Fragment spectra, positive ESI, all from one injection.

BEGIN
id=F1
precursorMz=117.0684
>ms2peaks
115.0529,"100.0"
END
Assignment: Tentative composition C9H9+. May be an in-source fragment. Retention 2.4 min.

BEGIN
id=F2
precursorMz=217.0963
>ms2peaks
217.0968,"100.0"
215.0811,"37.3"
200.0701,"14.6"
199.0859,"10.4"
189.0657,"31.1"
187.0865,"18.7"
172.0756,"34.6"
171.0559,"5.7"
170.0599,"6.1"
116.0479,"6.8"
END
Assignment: C12H13N2O2+; most likely C12H12N2O2 as [M+H]+. No structure assigned. (p = 0.98). Retention 4.2 min.
Fragment ions: 116.0479 C8H6N+; 170.0599 C11H8NO+ (CH5NO lost); 172.0756 C11H10NO+ (CH3NO lost); 187.0865 C11H11N2O+ (CH2O lost); 189.0657 C10H9N2O2+ (C2H4 lost); 199.0859 C12H11N2O+ (H2O lost); 200.0701 C12H10NO2+ (NH3 lost); 217.0968 precursor

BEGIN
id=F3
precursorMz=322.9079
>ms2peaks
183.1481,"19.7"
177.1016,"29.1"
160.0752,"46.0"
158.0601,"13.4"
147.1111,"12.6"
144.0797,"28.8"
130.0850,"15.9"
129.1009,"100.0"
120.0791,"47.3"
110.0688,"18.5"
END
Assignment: Formula: undetermined. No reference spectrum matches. Retention 4.9 min.

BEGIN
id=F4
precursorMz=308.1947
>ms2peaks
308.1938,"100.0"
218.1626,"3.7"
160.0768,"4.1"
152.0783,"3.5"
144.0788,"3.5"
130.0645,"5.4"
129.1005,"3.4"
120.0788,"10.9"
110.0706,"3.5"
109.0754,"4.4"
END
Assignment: Fragments with one fitting formula: 109.0754 C6H9N2+. Candidate ion formulas, none certain: C16H26N3O3+ (76% of fragment height). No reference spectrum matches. Retention 5.2 min.

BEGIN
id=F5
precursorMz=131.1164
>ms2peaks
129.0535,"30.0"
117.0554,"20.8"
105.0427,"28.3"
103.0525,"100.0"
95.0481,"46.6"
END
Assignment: Tentative composition C6H15N2O+. Much of the strong signal is not assigned to this ion. Retention 5.2 min.

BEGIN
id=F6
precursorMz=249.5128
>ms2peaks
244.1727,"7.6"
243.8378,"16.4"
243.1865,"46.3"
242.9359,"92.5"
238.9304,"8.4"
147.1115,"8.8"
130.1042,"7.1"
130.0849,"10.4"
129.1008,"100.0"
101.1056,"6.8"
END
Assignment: Formula: undetermined. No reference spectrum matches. Retention 5.3 min.

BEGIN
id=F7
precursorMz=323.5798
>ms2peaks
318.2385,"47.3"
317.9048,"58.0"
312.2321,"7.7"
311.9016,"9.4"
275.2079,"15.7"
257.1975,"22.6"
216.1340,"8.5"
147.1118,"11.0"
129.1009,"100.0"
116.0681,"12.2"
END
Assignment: Fragments with one fitting formula: 116.0681 C5H10NO2+. Formula: undetermined. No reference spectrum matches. Retention 5.3 min.

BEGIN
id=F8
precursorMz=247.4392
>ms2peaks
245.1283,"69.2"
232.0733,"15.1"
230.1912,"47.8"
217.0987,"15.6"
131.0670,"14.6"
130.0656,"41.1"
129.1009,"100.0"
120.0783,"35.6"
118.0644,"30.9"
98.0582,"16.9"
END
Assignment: Formula: undetermined. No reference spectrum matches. Retention 5.4 min.

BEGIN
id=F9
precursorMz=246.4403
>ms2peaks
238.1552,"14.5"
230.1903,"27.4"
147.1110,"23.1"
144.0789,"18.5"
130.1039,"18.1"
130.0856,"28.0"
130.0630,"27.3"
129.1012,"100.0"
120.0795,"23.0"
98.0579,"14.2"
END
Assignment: Formula: undetermined. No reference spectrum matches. Retention 5.8 min.

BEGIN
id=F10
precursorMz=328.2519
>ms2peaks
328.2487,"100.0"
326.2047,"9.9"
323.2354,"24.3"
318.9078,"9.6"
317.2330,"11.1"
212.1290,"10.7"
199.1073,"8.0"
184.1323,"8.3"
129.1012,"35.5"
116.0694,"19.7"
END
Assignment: Fragments with one fitting formula: 116.0694 C5H10NO2+. Formula: undetermined. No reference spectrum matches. Retention 5.8 min.

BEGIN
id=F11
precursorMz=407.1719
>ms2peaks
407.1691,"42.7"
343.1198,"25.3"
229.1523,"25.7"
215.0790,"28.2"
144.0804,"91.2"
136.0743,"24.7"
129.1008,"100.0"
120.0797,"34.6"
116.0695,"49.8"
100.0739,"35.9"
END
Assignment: Fragments with one fitting formula: 116.0695 C5H10NO2+. Formula: undetermined. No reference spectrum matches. Retention 6.0 min.

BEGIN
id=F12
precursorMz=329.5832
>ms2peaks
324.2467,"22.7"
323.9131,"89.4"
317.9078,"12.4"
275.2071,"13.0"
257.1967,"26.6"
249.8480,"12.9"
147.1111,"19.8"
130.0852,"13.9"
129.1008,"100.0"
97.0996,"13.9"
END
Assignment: Fragments with one fitting formula: 97.0996 C7H13+. Formula: undetermined. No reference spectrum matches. Retention 6.0 min.

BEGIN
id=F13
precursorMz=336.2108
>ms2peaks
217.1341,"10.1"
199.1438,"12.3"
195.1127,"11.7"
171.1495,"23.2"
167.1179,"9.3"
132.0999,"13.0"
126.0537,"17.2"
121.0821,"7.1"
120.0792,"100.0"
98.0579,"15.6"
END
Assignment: Fragments with one fitting formula: 171.1495 C9H19N2O+, 167.1179 C9H15N2O+. Formula: undetermined. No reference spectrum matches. Retention 6.1 min.

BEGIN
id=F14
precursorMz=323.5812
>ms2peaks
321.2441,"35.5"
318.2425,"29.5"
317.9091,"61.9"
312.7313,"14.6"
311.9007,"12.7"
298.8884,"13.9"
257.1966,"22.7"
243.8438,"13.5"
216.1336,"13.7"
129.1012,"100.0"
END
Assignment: Formula: undetermined. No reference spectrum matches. Retention 6.2 min.

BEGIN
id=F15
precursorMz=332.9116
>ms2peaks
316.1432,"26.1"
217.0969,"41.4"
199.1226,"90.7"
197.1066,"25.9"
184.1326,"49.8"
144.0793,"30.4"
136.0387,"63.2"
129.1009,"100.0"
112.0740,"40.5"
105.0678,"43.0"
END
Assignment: Formula: undetermined. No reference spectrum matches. Retention 6.3 min.

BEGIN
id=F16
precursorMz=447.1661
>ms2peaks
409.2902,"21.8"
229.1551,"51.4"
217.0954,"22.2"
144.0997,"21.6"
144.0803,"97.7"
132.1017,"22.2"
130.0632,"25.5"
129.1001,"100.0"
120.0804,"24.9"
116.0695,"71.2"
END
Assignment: Fragments with one fitting formula: 116.0695 C5H10NO2+. Formula: undetermined. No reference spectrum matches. Retention 6.4 min.

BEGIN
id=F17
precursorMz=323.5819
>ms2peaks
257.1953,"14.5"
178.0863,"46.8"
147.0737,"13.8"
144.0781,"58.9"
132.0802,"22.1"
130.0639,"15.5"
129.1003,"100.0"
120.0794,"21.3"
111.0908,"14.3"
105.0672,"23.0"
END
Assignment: Formula: undetermined. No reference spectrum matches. Retention 6.8 min.

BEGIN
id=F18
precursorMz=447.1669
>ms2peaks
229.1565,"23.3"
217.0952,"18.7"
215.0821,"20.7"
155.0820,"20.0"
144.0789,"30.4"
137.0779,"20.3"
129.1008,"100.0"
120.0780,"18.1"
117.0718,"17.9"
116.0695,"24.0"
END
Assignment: Fragments with one fitting formula: 116.0695 C5H10NO2+. Candidate ion formulas, none certain: C21H27N4O5S+ (82% of fragment height). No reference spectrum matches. Retention 7.0 min.

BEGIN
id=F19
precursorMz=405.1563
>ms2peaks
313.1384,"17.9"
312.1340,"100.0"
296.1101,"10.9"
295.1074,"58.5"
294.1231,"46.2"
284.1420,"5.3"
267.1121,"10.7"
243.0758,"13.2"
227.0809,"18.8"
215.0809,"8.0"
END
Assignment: Candidate ion formulas, none certain: C19H25N4O4S+ (100% of fragment height). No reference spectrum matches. Retention 7.5 min.

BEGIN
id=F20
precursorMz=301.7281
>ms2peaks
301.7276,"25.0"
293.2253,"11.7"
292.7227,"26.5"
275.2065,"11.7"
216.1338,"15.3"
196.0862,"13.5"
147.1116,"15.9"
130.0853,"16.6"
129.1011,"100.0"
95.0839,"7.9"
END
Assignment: Likely inorganic or metal-containing ion. A better scan would help confirm this. (p = 0.73). Retention 7.5 min.

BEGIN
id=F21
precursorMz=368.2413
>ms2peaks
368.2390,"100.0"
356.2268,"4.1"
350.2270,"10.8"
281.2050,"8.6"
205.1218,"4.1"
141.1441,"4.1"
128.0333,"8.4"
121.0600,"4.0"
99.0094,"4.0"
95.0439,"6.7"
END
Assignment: Tentative composition C20H34NO5+. Retention 9.5 min.

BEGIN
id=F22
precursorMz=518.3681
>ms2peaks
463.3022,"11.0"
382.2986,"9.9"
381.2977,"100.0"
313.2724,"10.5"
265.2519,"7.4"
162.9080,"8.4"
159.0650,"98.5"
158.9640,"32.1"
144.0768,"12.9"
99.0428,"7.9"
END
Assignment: C27H52NO8+; most likely C27H48O8 as [M+NH4]+. No structure assigned. A better scan would help confirm this. (p = 0.72). Retention 13.5 min.
Fragment ions: 99.0428 C5H7O2+; 159.0650 C7H11O4+; 265.2519 C18H33O+; 313.2724 C19H37O3+; 381.2977 C23H41O4+
Structure candidates for C27H48O8 [M+NH4]+, most likely first: 2,3-diacetyloxypropyl 12-acetyloxyoctadecanoate, CCCCCCC(CCCCCCCCCCC(=O)OCC(COC(C)=O)OC(C)=O)OC(C)=O (0.20); 1,3-diacetyloxypropan-2-yl 10-acetyloxyoctadecanoate, CCCCCCCCC(CCCCCCCCC(=O)OC(COC(C)=O)COC(C)=O)OC(C)=O (0.07); CCCCCCCC(CCCCCCCCCC(=O)OCC(COC(C)=O)OC(C)=O)OC(C)=O (0.06); 2,3-diacetyloxypropyl 10-acetyloxyoctadecanoate, CCCCCCCCC(CCCCCCCCC(=O)OCC(COC(C)=O)OC(C)=O)OC(C)=O (0.06); 2,3-diacetyloxypropyl 9-acetyloxyoctadecanoate, CCCCCCCCCC(CCCCCCCC(=O)OCC(COC(C)=O)OC(C)=O)OC(C)=O (0.04); not listed (0.57)

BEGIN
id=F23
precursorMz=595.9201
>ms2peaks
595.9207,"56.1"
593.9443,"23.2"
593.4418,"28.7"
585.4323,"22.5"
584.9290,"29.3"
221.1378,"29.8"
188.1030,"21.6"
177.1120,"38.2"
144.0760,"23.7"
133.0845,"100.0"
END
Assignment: Formula: undetermined. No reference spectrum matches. Retention 14.4 min.

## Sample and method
Species: Xenorhabdus
Instrument: impact
Preparation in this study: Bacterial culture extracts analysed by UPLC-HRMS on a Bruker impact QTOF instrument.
Title: Xenorhabdus Photorhabdus GoetheUni
